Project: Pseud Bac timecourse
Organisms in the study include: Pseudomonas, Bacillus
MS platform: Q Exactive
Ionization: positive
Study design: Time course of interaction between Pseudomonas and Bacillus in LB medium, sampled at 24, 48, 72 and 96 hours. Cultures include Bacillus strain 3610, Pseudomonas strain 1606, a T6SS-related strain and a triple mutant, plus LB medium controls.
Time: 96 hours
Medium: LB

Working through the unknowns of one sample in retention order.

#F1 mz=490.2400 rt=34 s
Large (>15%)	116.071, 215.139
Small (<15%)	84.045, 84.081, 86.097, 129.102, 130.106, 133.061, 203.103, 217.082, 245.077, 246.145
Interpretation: Formula candidates: C21H36N3O10+, score 0.53. If right, neutral C21H35N3O10, [M+H]+. Under C21H36N3O10+: fragments: 245.077 C9H13N2O6+, 217.082 C8H13N2O5+, 215.139 C10H19N2O3+, 133.061 C4H9N2O3+, 129.102 C6H13N2O+, 116.071 C5H10NO2+, 86.097 C5H12N+, 84.081 C5H10N+. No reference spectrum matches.

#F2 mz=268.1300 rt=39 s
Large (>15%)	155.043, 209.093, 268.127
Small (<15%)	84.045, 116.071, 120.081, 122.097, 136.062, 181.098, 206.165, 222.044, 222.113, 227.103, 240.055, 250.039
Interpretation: Small ions: 136.062 C5H6N5+, 116.071 C5H10NO2+, 84.045 C4H6NO+. No confident formula. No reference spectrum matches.

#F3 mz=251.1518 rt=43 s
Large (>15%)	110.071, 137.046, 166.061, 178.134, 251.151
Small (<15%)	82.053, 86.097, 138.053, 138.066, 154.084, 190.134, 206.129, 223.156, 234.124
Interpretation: Small ions: 138.066 C6H8N3O+, 137.046 C5H5N4O+, 110.071 C5H8N3+, 86.097 C5H12N+. No confident formula. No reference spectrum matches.

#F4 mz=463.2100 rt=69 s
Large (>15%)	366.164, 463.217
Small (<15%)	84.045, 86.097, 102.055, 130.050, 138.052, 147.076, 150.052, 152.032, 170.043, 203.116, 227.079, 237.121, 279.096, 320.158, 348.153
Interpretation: Small ions: 147.076 C5H11N2O3+, 130.050 C5H8NO3+, 102.055 C4H8NO2+, 86.097 C5H12N+, 84.045 C4H6NO+. No confident formula. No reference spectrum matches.

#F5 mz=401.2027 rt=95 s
Large (>15%)	86.097 [C5H12N+], 116.071 [C5H10NO2+], 159.077 [C6H11N2O3+], 187.072 [C7H11N2O4+], 215.140 [C10H19N2O3+], 229.155 [C11H21N2O3+], 241.118 [C11H17N2O4+], 258.145 [C11H20N3O4+], 286.140 [C12H20N3O5+], 304.134
Small (<15%)	84.045, 84.081 [C5H10N+], 110.071 [C5H8N3+], 138.053, 155.082 [C7H11N2O2+], 183.149, 197.129 [C10H17N2O2+], 201.123 [C9H17N2O3+], 217.119 [C9H17N2O4+], 231.098 [C9H15N2O5+], 303.132, 365.181 [C17H25N4O5+ (2 H2O lost)]
Interpretation: Tentative composition C17H29N4O7+. (p = 0.63)

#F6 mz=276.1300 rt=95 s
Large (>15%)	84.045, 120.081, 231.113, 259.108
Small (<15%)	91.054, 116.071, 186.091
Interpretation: Small ions: 120.081 C8H10N+, 84.045 C4H6NO+. No confident formula. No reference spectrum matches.

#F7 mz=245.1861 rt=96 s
Large (>15%)	86.097 [C5H12N+]
Small (<15%)	84.081 [C5H10N+], 129.102 [C6H13N2O+], 130.086 [C6H12NO2+], 132.102 [C6H14NO2+], 147.113, 245.186 [C12H25N2O3+ precursor]
Interpretation: Tentatively Leucylleucine, CC(C)CC(N)C(=O)NC(CC(C)C)C(=O)O or a related isomer (C12H24N2O3, [M+H]+). Likely class: Carboxylic acids and derivatives. (p = 0.69).
Possible structures for C12H24N2O3 [M+H]+ (probability): Leucylleucine, CC(C)CC(N)C(=O)NC(CC(C)C)C(=O)O 0.12; Isoleucylisoleucine, CCC(C)C(N)C(=O)NC(C(=O)O)C(C)CC 0.06; H-Leu-Ile-OH, CCC(C)C(NC(=O)C(N)CC(C)C)C(=O)O 0.06; H-Ile-Leu-OH, CCC(C)C(N)C(=O)NC(CC(C)C)C(=O)O 0.03; other 0.73

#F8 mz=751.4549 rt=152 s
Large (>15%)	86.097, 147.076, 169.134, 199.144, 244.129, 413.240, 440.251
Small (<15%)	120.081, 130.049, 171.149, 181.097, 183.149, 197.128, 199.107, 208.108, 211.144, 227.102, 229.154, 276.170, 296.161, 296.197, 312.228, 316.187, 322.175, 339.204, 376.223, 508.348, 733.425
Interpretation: Small ions: 171.149 C9H19N2O+, 169.134 C9H17N2O+, 147.076 C5H11N2O3+, 86.097 C5H12N+. No confident formula. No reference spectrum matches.

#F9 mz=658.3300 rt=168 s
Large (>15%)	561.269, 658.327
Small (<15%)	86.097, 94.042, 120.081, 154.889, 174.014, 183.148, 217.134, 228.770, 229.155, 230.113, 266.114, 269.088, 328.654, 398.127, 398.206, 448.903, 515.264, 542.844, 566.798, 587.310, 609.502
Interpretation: Small ions: 120.081 C8H10N+, 86.097 C5H12N+. No confident formula. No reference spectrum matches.

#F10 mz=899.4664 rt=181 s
Large (>15%)	404.156, 855.436 [C43H60N8NaO9+ (C2H4O lost)], 899.462 [C45H64N8NaO10+ precursor]
Small (<15%)	262.848, 347.206, 360.166, 386.146, 446.275, 503.223
Interpretation: Tentative composition C45H64N8NaO10+. This scan alone may not settle the call. (p = 0.70).
Possible structures for C45H64N8O10 [M+Na]+ (probability): Spinorphin, CC(C)CC(N)C(=O)NC(C(=O)NC(C(=O)NC(Cc1ccc(O)cc1)C(=O)N1CCCC1C(=O)NC(Cc1c[nH]c2ccccc12)C(=O)NC(C(=O)O)C(C)O)C(C)C)C(C)C 0.10; other 0.90

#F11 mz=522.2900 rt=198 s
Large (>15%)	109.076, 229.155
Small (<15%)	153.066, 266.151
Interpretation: Small ions: 153.066 C7H9N2O2+, 109.076 C6H9N2+. No confident formula. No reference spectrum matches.

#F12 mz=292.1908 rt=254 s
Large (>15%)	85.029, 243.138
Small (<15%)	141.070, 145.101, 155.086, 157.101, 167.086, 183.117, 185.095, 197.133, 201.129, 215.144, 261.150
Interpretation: Formula candidates: C17H26NO3+, score 0.89. If right, neutral C17H25NO3, [M+H]+. Under C17H26NO3+: fragments: 243.138 C16H19O2+, 197.133 C15H17+, 183.117 C14H15+, 155.086 C12H11+, 141.070 C11H9+, 85.029 C4H5O2+. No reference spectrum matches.

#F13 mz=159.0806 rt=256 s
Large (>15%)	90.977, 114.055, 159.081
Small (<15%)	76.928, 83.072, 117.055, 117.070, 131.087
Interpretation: Tentative composition C11H11O+. May be an in-source fragment.

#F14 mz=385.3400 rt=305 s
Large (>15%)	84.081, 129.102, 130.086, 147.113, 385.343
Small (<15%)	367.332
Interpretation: Small ions: 147.113 C6H15N2O2+, 130.086 C6H12NO2+, 129.102 C6H13N2O+, 84.081 C5H10N+. No confident formula. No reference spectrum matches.

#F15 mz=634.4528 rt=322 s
Large (>15%)	85.101 [C6H13+], 89.060 [C4H9O2+], 121.065 [C8H9O+], 133.086 [C6H13O3+], 177.112 [C8H17O4+], 247.205, 291.232 [C19H31O2+], 617.424
Small (<15%)	87.044 [C4H7O2+], 147.080 [C10H11O+], 149.096 [C10H13O+], 165.091 [C10H13O2+], 196.248, 245.830, 263.256, 335.255, 519.443, 634.455 [C33H64NO10+ precursor]
Interpretation: Tentatively Nonoxynol-9, CCCCCCCCCc1ccc(OCCOCCOCCOCCOCCOCCOCCOCCOCCO)cc1 (C33H60O10, [M+NH4]+). (p = 0.52).
Possible structures for C33H60O10 [M+NH4]+ (probability): Nonoxynol-9, CCCCCCCCCc1ccc(OCCOCCOCCOCCOCCOCCOCCOCCOCCO)cc1 0.52; CCCCCCC(C)(C)c1ccc(OCCOCCOCCOCCOCCOCCOCCOCCOCCO)cc1 0.08; CCC(C)CC(C)(CC)c1ccc(OCCOCCOCCOCCOCCOCCOCCOCCOCCO)cc1 0.06; CCC(C)CCC(CC)c1ccc(OCCOCCOCCOCCOCCOCCOCCOCCOCCO)cc1 0.06; other 0.28

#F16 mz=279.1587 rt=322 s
Large (>15%)	100.022, 149.023 [C8H5O3+]
Small (<15%)	219.058
Interpretation: Ion C16H23O4+, likely [M+H]+ of C16H22O4; structure open. Likely class: Benzene and substituted derivatives. (p = 0.78).
Possible structures for C16H22O4 [M+H]+ (probability): Diisobutyl phthalate, CC(C)COC(=O)c1ccccc1C(=O)OCC(C)C 0.30; Dibutyl phthalate, CCCCOC(=O)c1ccccc1C(=O)OCCCC 0.05; Octyl hydrogen phthalate, CCCCCCCCOC(=O)c1ccccc1C(=O)O 0.04; other 0.61
